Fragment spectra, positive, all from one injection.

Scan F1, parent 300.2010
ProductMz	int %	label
283.2835	4
283.1726	7	C12H27O7+
265.2175	6
243.1886	4
219.0984	8
211.1831	10
210.1806	17
177.1078	9
133.0867	27	C6H13O3+ (*CCOCCOCCO)
119.8444	2
90.0620	11
89.0595	67	C4H9O2+ (*CCOCCO)
72.0441	12
46.0292	7
45.0344	100	C2H5O+
43.0544	2
-> Likely Hexaethylene glycol, OCCOCCOCCOCCOCCOCCO (C12H26O7, [M+NH4]+).
Possible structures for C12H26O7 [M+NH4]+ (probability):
88% Hexaethylene glycol, OCCOCCOCCOCCOCCOCCO
12% other

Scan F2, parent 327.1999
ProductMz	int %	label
310.3069	2
283.2643	10
283.1643	12
251.0008	8
133.0837	21
131.0934	3
131.0691	20	C6H11O3+
123.0409	35
109.0994	26	C8H13+
98.9834	23
89.0584	52	C4H9O2+ (*CCOCCO)
69.0684	4	C5H9+
64.9793	14
45.0445	45
45.0337	100	C2H5O+
-> Likely heptaethylene glycol, OCCOCCOCCOCCOCCOCCOCCO (C14H30O8, [M+H]+). Class: Organooxygen compounds.
Possible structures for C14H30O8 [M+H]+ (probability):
90% heptaethylene glycol, OCCOCCOCCOCCOCCOCCOCCO
10% other

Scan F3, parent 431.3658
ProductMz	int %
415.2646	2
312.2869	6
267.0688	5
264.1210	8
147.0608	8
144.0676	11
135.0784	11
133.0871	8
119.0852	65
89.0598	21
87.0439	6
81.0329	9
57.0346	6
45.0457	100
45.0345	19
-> Low-mass fragments fit 89.0598 C4H9O2+, 87.0439 C4H7O2+, 57.0346 C3H5O+, 45.0345 C2H5O+.

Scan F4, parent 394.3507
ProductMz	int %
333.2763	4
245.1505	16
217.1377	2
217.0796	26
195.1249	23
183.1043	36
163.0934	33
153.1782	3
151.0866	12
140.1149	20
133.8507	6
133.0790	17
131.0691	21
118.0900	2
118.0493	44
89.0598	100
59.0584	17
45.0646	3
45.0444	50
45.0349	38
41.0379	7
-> Low-mass fragments fit 118.0493 C4H8NO3+, 89.0598 C4H9O2+, 45.0349 C2H5O+, 41.0379 C3H5+.

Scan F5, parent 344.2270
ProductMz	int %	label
327.2975	3
327.2359	2
327.1965	26
326.2733	3
287.8892	3
255.2054	10
233.1537	8
227.2073	8
195.1204	6
179.1075	3
177.1156	10
159.0669	21
140.0798	12
134.0884	17
133.0839	6
89.0851	10
89.0601	100	C4H9O2+ (*CCOCCO)
87.0439	35	C4H7O2+
73.0667	22
58.0648	16
45.0348	62	C2H5O+
-> Likely heptaethylene glycol, OCCOCCOCCOCCOCCOCCOCCO (C14H30O8, [M+NH4]+). Class: Organooxygen compounds. A better scan would help confirm this.
Possible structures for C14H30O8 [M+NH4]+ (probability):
84% heptaethylene glycol, OCCOCCOCCOCCOCCOCCOCCO
16% other

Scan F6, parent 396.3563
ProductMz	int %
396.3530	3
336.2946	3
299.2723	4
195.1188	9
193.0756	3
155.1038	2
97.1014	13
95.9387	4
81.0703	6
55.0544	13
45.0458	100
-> Tentative formulas, best first: C23H46N3O2+ 0.58. If right, neutral C23H45N3O2, [M+H]+. Under C23H46N3O2+: assigned ions: 97.1014 C7H13+, 81.0703 C6H9+, 55.0544 C4H7+.

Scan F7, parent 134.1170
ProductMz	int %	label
119.0888	15
116.1072	30	C6H14NO+
106.0638	13
86.0959	100	C5H12N+
79.0548	9
74.0588	10	C3H8NO+
70.0627	5
64.9280	30
45.0314	4
-> C6H16NO2+; most likely C6H15NO2 as [M+H]+. No structure assigned. A better scan would help confirm this.

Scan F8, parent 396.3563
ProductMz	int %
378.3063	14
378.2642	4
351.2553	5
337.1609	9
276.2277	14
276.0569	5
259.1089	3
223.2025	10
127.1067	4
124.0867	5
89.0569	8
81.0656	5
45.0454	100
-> Tentative formulas, best first: C23H46N3O2+ 0.15.

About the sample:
Source: Homo sapiens
MS platform: 6545 Q-TOF LC/MS
Title: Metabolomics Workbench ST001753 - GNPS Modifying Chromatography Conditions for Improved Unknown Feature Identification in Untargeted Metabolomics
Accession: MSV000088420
